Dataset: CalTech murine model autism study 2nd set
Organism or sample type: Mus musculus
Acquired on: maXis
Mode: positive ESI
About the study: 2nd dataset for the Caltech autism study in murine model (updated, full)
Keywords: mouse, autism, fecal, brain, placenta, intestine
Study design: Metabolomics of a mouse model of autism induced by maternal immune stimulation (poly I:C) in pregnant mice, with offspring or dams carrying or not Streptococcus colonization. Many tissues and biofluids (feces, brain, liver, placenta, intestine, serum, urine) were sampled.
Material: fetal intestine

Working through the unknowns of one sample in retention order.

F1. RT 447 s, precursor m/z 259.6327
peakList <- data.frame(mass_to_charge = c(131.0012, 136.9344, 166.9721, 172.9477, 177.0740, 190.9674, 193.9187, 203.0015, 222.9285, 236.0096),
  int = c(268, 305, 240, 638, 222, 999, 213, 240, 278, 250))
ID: Likely inorganic or metal-containing ion. A better scan would help confirm this.

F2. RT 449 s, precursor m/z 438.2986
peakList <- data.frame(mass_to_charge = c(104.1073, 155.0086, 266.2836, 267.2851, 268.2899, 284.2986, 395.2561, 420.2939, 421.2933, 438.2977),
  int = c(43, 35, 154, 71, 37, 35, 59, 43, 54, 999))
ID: Ion formula probably C21H45NO6P+.

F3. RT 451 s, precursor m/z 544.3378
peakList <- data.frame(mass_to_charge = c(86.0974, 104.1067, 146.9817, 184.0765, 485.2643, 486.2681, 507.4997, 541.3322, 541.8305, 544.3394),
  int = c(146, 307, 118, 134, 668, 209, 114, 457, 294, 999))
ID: Ion C26H52NNaO7P+, likely [M+Na]+ of C26H52NO7P; structure open.
Peak formulas, by exact mass: m/z 485.2643 C23H43NaO7P+ (loss of C3H9N); m/z 184.0765 C12H10NO+; m/z 146.9817 C2H5NaO4P+; m/z 104.1067 C5H14NO+; m/z 86.0974 C5H12N+

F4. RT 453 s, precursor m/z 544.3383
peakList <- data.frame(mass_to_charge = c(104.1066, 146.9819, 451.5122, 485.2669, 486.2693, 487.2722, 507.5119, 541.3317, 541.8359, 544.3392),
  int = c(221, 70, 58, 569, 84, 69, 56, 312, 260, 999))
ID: Ion C26H52NNaO7P+, likely [M+Na]+ of C26H52NO7P; structure open. Class: Glycerophospholipids.
Peak formulas, by exact mass: m/z 544.3392 C26H52NNaO7P+ precursor; m/z 485.2669 C23H43NaO7P+ (loss of C3H9N); m/z 146.9819 C2H5NaO4P+; m/z 104.1066 C5H14NO+

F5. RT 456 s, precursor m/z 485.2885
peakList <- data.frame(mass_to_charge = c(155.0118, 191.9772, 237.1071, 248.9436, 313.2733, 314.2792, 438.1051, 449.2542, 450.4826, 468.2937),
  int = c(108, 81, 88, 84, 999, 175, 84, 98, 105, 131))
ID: Likely the lipid LPG 16:0 (C22H45O9P, [M+H]+).
Peak formulas, by exact mass: m/z 313.2733 C19H37O3+

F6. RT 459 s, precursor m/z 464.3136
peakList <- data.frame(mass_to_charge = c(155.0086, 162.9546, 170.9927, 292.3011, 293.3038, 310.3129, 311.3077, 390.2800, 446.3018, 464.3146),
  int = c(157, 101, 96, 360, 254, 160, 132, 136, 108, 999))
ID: The ion is C23H47NO6P+. A better scan would help confirm this.

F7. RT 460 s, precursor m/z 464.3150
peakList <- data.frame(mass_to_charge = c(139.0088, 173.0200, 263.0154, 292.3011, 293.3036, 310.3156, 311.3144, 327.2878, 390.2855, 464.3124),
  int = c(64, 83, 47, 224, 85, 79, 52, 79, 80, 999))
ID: The ion is C23H47NO6P+. A better scan would help confirm this.

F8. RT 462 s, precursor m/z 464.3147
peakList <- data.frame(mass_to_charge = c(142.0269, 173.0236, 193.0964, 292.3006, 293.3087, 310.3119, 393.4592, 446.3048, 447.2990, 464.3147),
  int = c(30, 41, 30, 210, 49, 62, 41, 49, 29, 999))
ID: Ion formula probably C23H47NO6P+.
Peak formulas, by exact mass: m/z 464.3147 C23H47NO6P+ precursor; m/z 446.3048 C23H45NO5P+ (loss of H2O); m/z 310.3119 C20H40NO+; m/z 292.3006 C20H38N+; m/z 142.0269 C2H9NO4P+

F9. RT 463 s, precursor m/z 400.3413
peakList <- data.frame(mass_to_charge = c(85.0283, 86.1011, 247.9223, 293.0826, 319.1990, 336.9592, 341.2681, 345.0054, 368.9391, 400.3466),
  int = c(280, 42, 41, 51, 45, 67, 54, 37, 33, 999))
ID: Neutral losses: C3H9N to 341.2681. Formula: undetermined. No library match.

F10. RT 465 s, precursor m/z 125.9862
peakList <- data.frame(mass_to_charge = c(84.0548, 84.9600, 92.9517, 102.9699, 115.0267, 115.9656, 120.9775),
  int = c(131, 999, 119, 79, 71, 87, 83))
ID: Probably not a sample metabolite as such: calcium adduct ion, CaC3H4NO2+.

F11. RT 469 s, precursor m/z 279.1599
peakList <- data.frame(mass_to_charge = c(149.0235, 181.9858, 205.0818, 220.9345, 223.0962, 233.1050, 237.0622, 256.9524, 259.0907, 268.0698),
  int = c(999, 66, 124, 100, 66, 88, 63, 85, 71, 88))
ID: [M+H]+ of C16H22O4; a weak lead is Dibutyl phthalate, CCCCOC(=O)c1ccccc1C(=O)OCCCC or something close to it.
Candidates for C16H22O4 [M+H]+, with the chance of each: 0.23 Dibutyl phthalate, CCCCOC(=O)c1ccccc1C(=O)OCCCC; 0.10 Butyl isobutyl phthalate, CCCCOC(=O)c1ccccc1C(=O)OCC(C)C; 0.67 something else
Peak formulas, by exact mass: m/z 223.0962 C12H15O4+ (loss of C4H8); m/z 149.0235 C8H5O3+

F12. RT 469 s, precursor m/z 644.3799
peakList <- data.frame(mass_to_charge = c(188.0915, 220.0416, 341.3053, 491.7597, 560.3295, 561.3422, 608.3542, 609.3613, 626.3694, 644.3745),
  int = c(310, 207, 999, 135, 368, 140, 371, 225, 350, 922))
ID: Ion C29H59NO12P+, likely [M+H]+ of C29H58NO12P; structure open. A better scan would help confirm this.
Candidates for C29H58NO12P [M+H]+, with the chance of each: 0.26 CCCCCCCCCCCCCCCCCC(=O)OCC(O)COP(=O)(O)OCCNCC1(O)OCC(O)C(O)C1O; 0.13 CCCCCCCCCCCCCCCCCC(=O)OC(CO)COP(=O)(O)OCCNCC1(O)OCC(O)C(O)C1O; 0.61 something else
Peak formulas, by exact mass: m/z 644.3745 C29H59NO12P+ precursor; m/z 626.3694 C29H57NO11P+ (loss of H2O); m/z 608.3542 C29H55NO10P+ (loss of 2 H2O); m/z 561.3422 C25H54O11P+ (loss of C4H5NO); m/z 341.3053 C21H41O3+; m/z 188.0915 C8H14NO4+

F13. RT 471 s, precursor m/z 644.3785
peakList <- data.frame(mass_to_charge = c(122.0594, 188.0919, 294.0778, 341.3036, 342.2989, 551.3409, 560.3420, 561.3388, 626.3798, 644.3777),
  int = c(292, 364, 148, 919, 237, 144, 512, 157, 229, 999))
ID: Ion formula probably C29H59NO12P+. A better scan would help confirm this.

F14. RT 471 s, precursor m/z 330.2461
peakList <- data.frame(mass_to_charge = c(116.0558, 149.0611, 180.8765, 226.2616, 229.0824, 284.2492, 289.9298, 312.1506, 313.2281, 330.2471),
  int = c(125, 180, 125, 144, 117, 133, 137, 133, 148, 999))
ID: Ion formula probably C18H36NO2S+. A better scan would help confirm this. Some main peaks are unassigned, so the spectrum may be mixed.

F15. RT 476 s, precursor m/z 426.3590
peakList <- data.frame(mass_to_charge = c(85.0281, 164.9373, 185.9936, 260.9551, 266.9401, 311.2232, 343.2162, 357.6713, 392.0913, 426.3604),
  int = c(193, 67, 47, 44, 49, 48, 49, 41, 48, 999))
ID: Ion formula probably C25H48NO4+.

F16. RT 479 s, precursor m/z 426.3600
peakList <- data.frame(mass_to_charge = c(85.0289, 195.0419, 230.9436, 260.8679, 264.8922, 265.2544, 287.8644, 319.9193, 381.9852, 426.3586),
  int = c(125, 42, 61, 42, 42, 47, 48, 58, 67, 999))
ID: Ion formula probably C25H48NO4+. A better scan would help confirm this.

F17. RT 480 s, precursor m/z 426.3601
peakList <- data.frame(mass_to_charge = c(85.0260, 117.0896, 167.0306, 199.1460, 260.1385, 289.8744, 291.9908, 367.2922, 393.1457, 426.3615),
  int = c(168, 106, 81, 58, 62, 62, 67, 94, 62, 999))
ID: Ion formula probably C25H48NO4+. A better scan would help confirm this.

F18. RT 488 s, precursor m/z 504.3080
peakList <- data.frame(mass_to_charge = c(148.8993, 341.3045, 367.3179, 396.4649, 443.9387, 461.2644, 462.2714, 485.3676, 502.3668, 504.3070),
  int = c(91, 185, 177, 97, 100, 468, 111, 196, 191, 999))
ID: The ion is C23H48NNaO7P+. A better scan would help confirm this.

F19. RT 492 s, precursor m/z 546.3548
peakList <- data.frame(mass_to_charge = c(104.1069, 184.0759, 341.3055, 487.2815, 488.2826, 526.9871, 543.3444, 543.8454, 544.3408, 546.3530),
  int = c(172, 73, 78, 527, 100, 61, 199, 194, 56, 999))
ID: Likely the lipid LPC 18:0 (C26H54NO7P, [M+Na]+).
Peak formulas, by exact mass: m/z 546.3530 C26H54NNaO7P+ precursor; m/z 487.2815 C23H45NaO7P+ (loss of C3H9N); m/z 341.3055 C21H41O3+; m/z 184.0759 C12H10NO+; m/z 104.1069 C5H14NO+

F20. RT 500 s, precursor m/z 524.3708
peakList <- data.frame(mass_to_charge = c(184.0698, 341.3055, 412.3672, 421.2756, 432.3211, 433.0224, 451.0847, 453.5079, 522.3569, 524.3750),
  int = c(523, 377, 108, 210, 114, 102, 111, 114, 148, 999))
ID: Ion formula probably C26H55NO7P+.

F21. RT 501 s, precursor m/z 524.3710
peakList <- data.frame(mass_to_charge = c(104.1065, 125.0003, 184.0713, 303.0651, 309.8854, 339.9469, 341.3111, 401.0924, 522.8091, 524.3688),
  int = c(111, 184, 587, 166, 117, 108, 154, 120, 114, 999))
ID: The ion is C26H55NO7P+. A better scan would help confirm this.

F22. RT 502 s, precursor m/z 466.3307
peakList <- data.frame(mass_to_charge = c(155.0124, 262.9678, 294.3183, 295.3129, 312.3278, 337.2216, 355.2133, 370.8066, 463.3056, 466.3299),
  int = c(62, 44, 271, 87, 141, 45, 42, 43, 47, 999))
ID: Ion formula probably C23H49NO6P+.

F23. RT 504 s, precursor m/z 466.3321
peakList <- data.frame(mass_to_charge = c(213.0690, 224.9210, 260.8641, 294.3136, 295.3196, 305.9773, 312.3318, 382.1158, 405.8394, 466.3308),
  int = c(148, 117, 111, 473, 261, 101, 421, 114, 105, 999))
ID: The ion is C23H49NO6P+. A better scan would help confirm this.

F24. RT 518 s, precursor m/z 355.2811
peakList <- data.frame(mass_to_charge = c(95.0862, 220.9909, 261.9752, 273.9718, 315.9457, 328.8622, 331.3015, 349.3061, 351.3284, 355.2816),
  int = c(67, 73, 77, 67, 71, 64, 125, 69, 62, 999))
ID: Formula: undetermined. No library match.

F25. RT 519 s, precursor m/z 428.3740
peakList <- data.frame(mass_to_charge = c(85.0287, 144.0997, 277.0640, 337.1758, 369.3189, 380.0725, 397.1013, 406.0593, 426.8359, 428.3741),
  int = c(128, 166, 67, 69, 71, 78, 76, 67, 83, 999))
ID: Ion formula probably C25H50NO4+.

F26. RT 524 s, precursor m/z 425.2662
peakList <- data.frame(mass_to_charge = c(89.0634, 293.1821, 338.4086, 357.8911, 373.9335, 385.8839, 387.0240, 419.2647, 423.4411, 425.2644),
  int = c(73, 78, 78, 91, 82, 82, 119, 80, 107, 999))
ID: Ion formula probably C25H38NaO4+. This ion alone may not settle the call.

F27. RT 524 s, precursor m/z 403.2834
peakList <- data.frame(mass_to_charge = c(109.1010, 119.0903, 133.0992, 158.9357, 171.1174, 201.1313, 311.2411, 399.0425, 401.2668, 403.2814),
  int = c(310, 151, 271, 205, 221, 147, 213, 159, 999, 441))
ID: The ion is C25H39O4+. A better scan would help confirm this. Some main peaks are unassigned, so the spectrum may be mixed.

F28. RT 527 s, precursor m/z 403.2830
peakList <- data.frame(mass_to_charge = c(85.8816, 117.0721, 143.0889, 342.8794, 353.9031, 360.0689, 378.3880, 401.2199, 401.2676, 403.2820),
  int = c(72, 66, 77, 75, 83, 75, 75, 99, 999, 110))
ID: Ion formula probably C25H39O4+. A better scan would help confirm this.

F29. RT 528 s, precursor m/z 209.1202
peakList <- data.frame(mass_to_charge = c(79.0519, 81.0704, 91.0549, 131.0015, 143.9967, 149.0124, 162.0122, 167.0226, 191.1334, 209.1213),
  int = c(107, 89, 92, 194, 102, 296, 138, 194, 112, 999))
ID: Formula: undetermined. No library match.

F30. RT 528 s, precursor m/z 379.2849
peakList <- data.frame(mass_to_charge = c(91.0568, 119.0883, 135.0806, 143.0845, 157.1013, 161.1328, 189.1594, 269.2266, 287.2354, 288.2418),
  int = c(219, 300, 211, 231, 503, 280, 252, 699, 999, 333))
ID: Formula: undetermined. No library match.

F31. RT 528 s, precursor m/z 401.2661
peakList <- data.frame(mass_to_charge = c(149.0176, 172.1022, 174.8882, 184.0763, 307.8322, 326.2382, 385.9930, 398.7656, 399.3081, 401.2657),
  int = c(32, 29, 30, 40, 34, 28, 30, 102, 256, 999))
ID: The ion is C23H38NaO4+. This ion alone may not settle the call.

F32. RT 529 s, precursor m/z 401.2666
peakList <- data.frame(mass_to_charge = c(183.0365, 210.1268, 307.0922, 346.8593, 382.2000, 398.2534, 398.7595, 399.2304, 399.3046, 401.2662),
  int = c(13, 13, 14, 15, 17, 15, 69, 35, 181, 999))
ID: The ion is C23H38NaO4+. This ion alone may not settle the call.

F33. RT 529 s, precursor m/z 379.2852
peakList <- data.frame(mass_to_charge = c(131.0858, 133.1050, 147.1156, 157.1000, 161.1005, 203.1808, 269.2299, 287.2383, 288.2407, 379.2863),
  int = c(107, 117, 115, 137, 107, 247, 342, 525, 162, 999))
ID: Ion C23H39O4+, likely [M+H]+ of C23H38O4; structure open.

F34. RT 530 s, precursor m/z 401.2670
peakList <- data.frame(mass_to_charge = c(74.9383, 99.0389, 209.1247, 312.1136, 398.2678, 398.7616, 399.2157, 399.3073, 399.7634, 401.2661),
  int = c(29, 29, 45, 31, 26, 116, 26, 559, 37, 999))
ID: The ion is C23H38NaO4+. This ion alone may not settle the call.
